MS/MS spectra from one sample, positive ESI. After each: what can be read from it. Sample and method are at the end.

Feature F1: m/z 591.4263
411.3638	100	C29H47O+
589.4259	51
329.1563	36
137.0582	31
123.0432	25
412.3683	24
255.1197	22	C20H15+
181.0834	20
209.0792	16
197.0768	16
211.0964	15	C11H15O4+
195.0981	14
295.1530	14	C16H23O5+
271.1188	13	C13H19O6+
311.1448	12
251.1289	12	C14H19O4+
591.4255	11	C35H59O7+ (precursor)
363.1849	11	C20H27O6+
313.1634	11
121.0631	10
193.0841	10
393.3517	10	C29H45+
Assignment: Tentative composition C35H59O7+. Estimated probability 0.57. RT 505 s.

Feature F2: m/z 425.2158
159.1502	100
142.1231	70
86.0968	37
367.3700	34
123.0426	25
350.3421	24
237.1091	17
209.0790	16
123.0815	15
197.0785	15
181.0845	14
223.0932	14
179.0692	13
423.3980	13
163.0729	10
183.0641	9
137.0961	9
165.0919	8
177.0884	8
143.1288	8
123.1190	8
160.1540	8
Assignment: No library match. Formula: undetermined. Small ions: 123.1190 C9H15+, 86.0968 C5H12N+. Often a marker: 86.0968 (leucine or isoleucine immonium); isomers are possible. RT 507 s.

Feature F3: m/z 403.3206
403.3198	100	C26H43O3+ (precursor)
109.0658	47	C7H9O+
97.0653	39	C6H9O+
123.0430	35
255.1230	25
137.0596	23	C8H9O2+
123.0806	14
183.0648	14
109.1014	14	C8H13+
135.1189	13	C10H15+
401.3427	13
197.0777	12
95.0865	12	C7H11+
179.0674	10
177.0898	10	C11H13O2+
149.1320	10	C11H17+
99.0821	10	C6H11O+
165.0536	10	C9H9O3+
119.0851	9	C9H11+
237.1062	9
401.3020	9
147.1161	8	C11H15+
Assignment: Tentative composition C26H43O3+. Class: Steroids and steroid derivatives. Estimated probability 0.78. RT 513 s.
Chance of each structure for C26H42O3 [M+H]+: CC(OCCC(C)(C)O)C1CCC2C3CCC4=CC(=O)CCC4(C)C3CCC12C 0.05; CCCCCCOC1(C)CCC2C3CCC4=CC(=O)CCC4(C)C3C(O)CC21C 0.04; CCOC(OCC)C(C)C1CCC2C3CCC4=CC(=O)CCC4(C)C3CCC12C 0.03; other 0.88

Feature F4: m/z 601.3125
601.3125	100	C28H51NaO10P+ (precursor)
315.0980	49
527.2383	20	C24H41NaO9P+ loss of C4H10O
545.2526	17	C24H43NaO10P+ loss of C4H8
179.0688	17
259.0346	15
499.2451	14
471.1766	13	C20H33NaO9P+
123.0418	9
209.0779	8
528.2438	6
316.1038	6
197.0785	6	C8H14NaO4+
329.1571	5
181.0844	5
501.2574	5
195.0993	4	C9H16NaO3+
255.1205	4
183.0627	4	C7H12NaO4+
546.2552	4
177.0894	3	C9H14NaO2+
180.0715	3
Assignment: Likely formula C28H51O10P ([M+Na]+, ion C28H51NaO10P+). Estimated probability 0.80. RT 517 s.

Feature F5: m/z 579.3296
262.9957	100
180.9899	49	C4H6O6P+
235.0022	35
244.9853	21	C8H6O7P+
319.0599	15
216.9912	11	C7H6O6P+
219.0061	10
152.9956	9	C3H6O5P+
237.0511	8	C8H14O6P+
123.0426	8
209.0798	7
162.9796	7	C4H4O5P+
263.9993	7
188.9955	7	C6H6O5P+
134.9845	6	C3H4O4P+
449.1904	6	C20H34O9P+
375.1231	6
237.1110	5	C13H17O4+
323.1481	5
291.0655	5
393.1326	5	C16H26O9P+
193.0841	5
Assignment: Likely formula C28H51O10P ([M+H]+, ion C28H52O10P+). This ion alone may not settle the call. Estimated probability 0.79. RT 517 s.

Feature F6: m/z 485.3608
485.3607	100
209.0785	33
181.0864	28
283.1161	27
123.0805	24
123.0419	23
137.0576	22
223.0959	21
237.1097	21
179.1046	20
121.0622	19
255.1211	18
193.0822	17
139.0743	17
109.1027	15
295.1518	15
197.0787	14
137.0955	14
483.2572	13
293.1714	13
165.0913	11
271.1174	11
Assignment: Tentative composition C31H49O4+. A better scan would help confirm this. Much of the strong signal is not assigned to this ion. RT 521 s.

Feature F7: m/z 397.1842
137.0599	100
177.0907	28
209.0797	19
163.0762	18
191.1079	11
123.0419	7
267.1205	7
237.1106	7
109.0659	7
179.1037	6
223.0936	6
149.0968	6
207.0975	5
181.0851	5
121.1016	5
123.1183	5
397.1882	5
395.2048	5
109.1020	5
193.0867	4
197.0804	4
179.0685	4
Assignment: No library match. Ranked ion formulas (unconfirmed): C15H29N2O10+ 0.08. RT 526 s.

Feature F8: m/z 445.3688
165.0914	100	C10H13O2+
151.0762	43	C9H11O2+
191.1073	25	C12H15O2+
205.1229	18	C13H17O2+
177.0906	13	C11H13O2+
166.0951	13
149.0971	12	C10H13O+
163.1118	10	C11H15O+
137.0974	8	C9H13O+
123.0429	8
152.0798	8
181.0836	6
203.1078	6	C13H15O2+
197.0786	5
255.1213	5
123.0803	5
97.0660	5	C6H9O+
175.1117	5	C12H15O+
179.0680	4
139.0757	4	C8H11O2+
137.0584	4	C8H9O2+
177.1266	4	C12H17O+
Assignment: The ion is C29H49O3+. A better scan would help confirm this. Estimated probability 0.91. RT 527 s.

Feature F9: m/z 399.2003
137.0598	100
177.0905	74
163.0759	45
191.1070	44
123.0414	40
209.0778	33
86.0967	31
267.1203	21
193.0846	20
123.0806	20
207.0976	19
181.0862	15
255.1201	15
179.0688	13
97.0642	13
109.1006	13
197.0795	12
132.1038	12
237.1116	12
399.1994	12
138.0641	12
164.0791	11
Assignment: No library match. Ranked ion formulas (unconfirmed): C15H31N2O10+ 0.09. Small ions: 86.0967 C5H12N+. Often a marker: 86.0967 (leucine or isoleucine immonium); isomers are possible. RT 532 s.

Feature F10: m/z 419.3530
137.0598	100	C8H9O2+
177.0912	74	C11H13O2+
191.1069	30	C12H15O2+
163.0747	18	C10H11O2+
178.0945	12
138.0637	11
149.0975	5	C10H13O+
109.0649	5	C7H9O+
Assignment: Tentatively Cc1cc(O)cc2c1OC(C)(CCCC(C)CCCC(C)CCCC(C)CO)CC2 or a related isomer (C27H46O3, [M+H]+). Class: Prenol lipids. Estimated probability 0.52. RT 533 s.
Chance of each structure for C27H46O3 [M+H]+: Cc1cc(O)cc2c1OC(C)(CCCC(C)CCCC(C)CCCC(C)CO)CC2 0.44; other 0.56

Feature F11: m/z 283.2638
121.1015	100	C9H13+
95.0863	81	C7H11+
135.1168	79	C10H15+
93.0701	78	C7H9+
107.0857	69	C8H11+
83.0856	60	C6H11+
109.1012	59	C8H13+
123.0815	59
97.1021	56	C7H13+
69.0711	56	C5H9+
81.0701	46	C6H9+
149.1332	43	C11H17+
97.0658	35	C6H9O+
163.1512	29
111.0803	29	C7H11O+
223.0984	28
91.0545	24	C7H7+
150.1363	23
139.1115	23	C9H15O+
139.0750	21
247.2428	20	C18H31+ loss of 2 H2O
99.0804	19	C6H11O+
Assignment: Likely formula C18H34O2 ([M+H]+, ion C18H35O2+). Estimated probability 0.82. RT 535 s.

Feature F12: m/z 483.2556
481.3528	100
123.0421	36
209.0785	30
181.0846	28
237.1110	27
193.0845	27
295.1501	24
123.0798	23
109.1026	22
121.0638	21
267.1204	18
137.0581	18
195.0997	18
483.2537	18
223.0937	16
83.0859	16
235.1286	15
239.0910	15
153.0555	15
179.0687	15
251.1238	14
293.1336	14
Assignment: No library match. Formula: undetermined. Small ions: 109.1026 C8H13+, 83.0859 C6H11+. RT 536 s.

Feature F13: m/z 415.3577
151.0753	100	C9H11O2+
191.1069	26	C12H15O2+
152.0790	11
177.0916	9	C11H13O2+
205.1223	8	C13H17O2+
123.0813	5
Assignment: Likely formula C28H46O2 ([M+H]+, ion C28H47O2+). Class: Prenol lipids. Estimated probability 0.70. RT 541 s.
Chance of each structure for C28H46O2 [M+H]+: CC(C)=CCCC(C)CCCC(C)CCCC1(C)CCc2cc(O)c(C)c(C)c2O1 0.20; CC(C)=CCCC(C)CCCC(C)CCCC1(C)CCc2c(C)c(O)cc(C)c2O1 0.13; other 0.67

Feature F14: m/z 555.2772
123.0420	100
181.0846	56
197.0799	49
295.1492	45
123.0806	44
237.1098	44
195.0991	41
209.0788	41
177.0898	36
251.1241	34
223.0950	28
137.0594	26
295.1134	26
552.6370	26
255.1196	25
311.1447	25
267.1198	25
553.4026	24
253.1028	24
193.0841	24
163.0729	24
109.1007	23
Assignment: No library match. Ranked ion formulas (unconfirmed): C26H44NaO11+ 0.11. RT 550 s.

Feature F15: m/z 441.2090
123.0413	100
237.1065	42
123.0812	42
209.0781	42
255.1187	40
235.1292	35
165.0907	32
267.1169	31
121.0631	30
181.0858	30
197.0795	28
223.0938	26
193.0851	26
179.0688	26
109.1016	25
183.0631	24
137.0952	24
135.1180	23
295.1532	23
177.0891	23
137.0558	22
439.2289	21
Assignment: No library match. Formula: undetermined. Neutral losses: C6H10O4 to 295.1532. Small ions: 135.1180 C10H15+. RT 554 s.

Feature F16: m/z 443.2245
441.3739	100
165.0906	74
123.0419	35
255.1213	19
237.1116	17
177.0898	17
195.0990	16	C9H16NaO3+
181.0859	16
164.0838	16
428.3612	15
137.0584	14
205.1239	14	C13H17O2+
197.0769	14	C8H14NaO4+
137.0962	13	C9H13O+
179.0698	13
443.2272	13	C20H36NaO9+ (precursor)
109.1018	12	C8H13+
165.0518	12	C7H10NaO3+
179.1055	12
223.0945	12	C10H16NaO4+
149.1318	11
295.1481	11
Assignment: Tentative composition C20H36NaO9+. A better scan would help confirm this. Estimated probability 0.68. RT 558 s.

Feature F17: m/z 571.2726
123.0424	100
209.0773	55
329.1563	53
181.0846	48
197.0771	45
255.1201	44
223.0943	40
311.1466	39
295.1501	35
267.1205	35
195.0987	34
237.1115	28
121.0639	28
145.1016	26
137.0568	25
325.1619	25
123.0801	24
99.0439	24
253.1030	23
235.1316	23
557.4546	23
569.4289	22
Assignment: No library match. Ranked ion formulas (unconfirmed): C26H44NaO12+ 0.13. RT 573 s.

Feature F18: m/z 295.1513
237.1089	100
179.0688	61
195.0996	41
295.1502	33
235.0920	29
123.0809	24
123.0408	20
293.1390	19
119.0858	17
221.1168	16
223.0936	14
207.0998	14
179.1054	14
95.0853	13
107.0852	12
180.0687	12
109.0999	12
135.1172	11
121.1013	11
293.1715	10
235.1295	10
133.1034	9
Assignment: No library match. Ranked ion formulas (unconfirmed): C14H22F3O3+ 0.09; C14H24NaO5+ 0.09. RT 576 s.

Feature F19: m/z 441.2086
123.0413	100
209.0796	61
237.1086	54	C11H18NaO4+
223.0935	49	C10H16NaO4+
177.0886	42	C9H14NaO2+
193.0833	41	C9H14NaO3+
181.0821	40	C8H14NaO3+
195.0995	39	C9H16NaO3+
255.1191	39	C11H20NaO5+
109.1013	37	C8H13+
137.0567	33	C6H10NaO2+
439.2264	31
97.0639	28
197.0769	28	C8H14NaO4+
123.0797	26
295.1505	26	C14H24NaO5+
251.1237	25	C12H20NaO4+
235.1294	24	C12H20NaO3+
179.1030	23	C9H16NaO2+
179.0697	23
165.0519	22	C7H10NaO3+
135.1171	22	C10H15+
Assignment: Tentative composition C20H34NaO9+. A better scan would help confirm this. Estimated probability 0.71. RT 585 s.

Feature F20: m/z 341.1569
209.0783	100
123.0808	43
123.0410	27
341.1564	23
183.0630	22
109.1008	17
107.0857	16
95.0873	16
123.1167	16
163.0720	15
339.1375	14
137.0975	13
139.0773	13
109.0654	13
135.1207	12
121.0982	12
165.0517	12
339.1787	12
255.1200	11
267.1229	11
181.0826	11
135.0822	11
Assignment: Tentative composition C17H25O7+. A better scan would help confirm this. Much of the strong signal is not assigned to this ion. RT 586 s.

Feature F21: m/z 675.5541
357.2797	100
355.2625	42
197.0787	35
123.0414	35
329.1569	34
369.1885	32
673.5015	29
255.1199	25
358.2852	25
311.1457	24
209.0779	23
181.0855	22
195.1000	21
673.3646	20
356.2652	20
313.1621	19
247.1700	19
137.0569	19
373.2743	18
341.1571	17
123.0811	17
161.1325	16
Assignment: Tentative composition C42H75O6+. A better scan would help confirm this. RT 586 s.

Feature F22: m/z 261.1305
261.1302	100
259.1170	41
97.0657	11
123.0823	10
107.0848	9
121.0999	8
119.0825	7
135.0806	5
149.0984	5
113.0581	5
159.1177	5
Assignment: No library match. Ranked ion formulas (unconfirmed): C16H21OS+ 0.57. If C16H21OS+: assigned ions: 159.1177 C12H15+, 135.0806 C9H11O+, 121.0999 C9H13+, 107.0848 C8H11+, 97.0657 C6H9O+. RT 592 s.

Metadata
Source: Homo sapiens
Acquired on: maXis
Sample: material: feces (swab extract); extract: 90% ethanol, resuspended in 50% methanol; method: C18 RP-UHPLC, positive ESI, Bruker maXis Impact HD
Dataset: feeding study
Keywords: human, fecal, swab wash test
